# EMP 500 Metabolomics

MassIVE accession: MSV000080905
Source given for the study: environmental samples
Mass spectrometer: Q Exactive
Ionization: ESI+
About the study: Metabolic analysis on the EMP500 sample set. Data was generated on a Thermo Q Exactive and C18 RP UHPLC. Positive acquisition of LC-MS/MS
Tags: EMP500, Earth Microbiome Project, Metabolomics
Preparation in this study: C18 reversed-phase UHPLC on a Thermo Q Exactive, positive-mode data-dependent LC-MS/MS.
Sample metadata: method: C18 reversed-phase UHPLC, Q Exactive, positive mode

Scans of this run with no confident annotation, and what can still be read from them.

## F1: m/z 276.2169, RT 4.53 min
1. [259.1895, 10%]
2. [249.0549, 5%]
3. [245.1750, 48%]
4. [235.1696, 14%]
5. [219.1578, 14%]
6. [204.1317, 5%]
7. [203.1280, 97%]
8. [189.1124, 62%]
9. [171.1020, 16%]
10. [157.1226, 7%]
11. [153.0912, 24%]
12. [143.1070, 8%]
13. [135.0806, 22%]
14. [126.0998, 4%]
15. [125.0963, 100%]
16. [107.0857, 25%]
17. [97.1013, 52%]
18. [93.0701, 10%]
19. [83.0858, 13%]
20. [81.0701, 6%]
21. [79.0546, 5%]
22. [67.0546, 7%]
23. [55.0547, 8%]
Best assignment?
Ion formula probably C14H30NO4+. Estimated probability 0.83.
Peak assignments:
  m/z 55.0547 C4H7+
  m/z 67.0546 C5H7+
  m/z 79.0546 C6H7+
  m/z 81.0701 C6H9+
  m/z 83.0858 C6H11+
  m/z 93.0701 C7H9+
  m/z 97.1013 C7H13+
  m/z 107.0857 C8H11+
  m/z 125.0963 C8H13O+
  m/z 135.0806 C9H11O+
  m/z 143.1070 C8H15O2+
  m/z 157.1226 C9H17O2+
  m/z 189.1124 C9H17O4+
  m/z 203.1280 C10H19O4+
  m/z 245.1750 C13H25O4+
  m/z 259.1895 C14H27O4+

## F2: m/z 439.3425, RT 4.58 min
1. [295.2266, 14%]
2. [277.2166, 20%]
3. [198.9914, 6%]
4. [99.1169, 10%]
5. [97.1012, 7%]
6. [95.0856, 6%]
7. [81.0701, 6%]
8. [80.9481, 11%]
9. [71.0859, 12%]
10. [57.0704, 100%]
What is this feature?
Candidate ion formulas, none certain: C26H47O5+ 0.81. If right, neutral C26H46O5, [M+H]+. Assuming C26H47O5+: fragment formulas: 295.2266 C18H31O3+, 277.2166 C18H29O2+, 99.1169 C7H15+, 97.1012 C7H13+, 95.0856 C7H11+, 81.0701 C6H9+, 71.0859 C5H11+, 57.0704 C4H9+.

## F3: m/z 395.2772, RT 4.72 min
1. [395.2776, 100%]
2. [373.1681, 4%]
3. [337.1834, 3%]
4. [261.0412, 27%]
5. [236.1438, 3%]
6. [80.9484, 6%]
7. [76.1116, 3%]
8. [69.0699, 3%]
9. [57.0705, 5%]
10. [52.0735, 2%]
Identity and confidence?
Ion formula probably C23H39O5+. A better scan would help confirm this.

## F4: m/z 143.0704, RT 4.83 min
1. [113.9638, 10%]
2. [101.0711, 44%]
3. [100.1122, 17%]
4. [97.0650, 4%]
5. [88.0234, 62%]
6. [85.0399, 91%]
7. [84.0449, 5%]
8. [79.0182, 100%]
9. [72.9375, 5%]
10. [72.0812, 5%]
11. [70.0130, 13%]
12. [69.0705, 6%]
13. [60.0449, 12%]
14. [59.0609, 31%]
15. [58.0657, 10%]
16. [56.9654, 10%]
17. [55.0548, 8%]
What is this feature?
Likely formula C7H10O3 ([M+H]+, ion C7H11O3+). Much of the strong signal is not assigned to this ion.

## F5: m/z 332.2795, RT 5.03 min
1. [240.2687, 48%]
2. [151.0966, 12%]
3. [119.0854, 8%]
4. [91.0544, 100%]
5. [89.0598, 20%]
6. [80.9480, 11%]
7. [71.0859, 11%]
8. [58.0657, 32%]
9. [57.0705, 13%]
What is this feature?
Composition C18H38NO4+; not identified further. A better scan would help confirm this. Estimated probability 0.95.
Peak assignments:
  m/z 57.0705 C4H9+
  m/z 71.0859 C5H11+
  m/z 91.0544 C7H7+
  m/z 119.0854 C9H11+
  m/z 151.0966 C6H15O4+
  m/z 240.2687 C16H34N+

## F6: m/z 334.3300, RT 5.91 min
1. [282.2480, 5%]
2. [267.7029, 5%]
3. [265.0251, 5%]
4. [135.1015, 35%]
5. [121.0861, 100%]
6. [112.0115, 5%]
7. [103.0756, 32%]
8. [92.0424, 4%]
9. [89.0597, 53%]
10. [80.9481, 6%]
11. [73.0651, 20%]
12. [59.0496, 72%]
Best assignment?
Likely formula C19H40O3 ([M+NH4]+, ion C19H44NO3+). Estimated probability 0.76.
Structure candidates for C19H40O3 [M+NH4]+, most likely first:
  CCCCCCCCCCCCCCOCCOCCOC (in silico) 0.21
  none of these 0.79
Peak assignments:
  m/z 59.0496 C3H7O+
  m/z 73.0651 C4H9O+
  m/z 103.0756 C5H11O2+
  m/z 121.0861 C5H13O3+
  m/z 135.1015 C6H15O3+

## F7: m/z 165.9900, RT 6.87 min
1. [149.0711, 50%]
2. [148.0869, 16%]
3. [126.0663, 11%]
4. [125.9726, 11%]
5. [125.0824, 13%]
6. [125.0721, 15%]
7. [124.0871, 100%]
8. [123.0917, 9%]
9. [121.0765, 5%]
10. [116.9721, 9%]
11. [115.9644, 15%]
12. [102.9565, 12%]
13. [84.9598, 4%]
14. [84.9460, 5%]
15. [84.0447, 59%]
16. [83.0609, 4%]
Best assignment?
Unassigned.
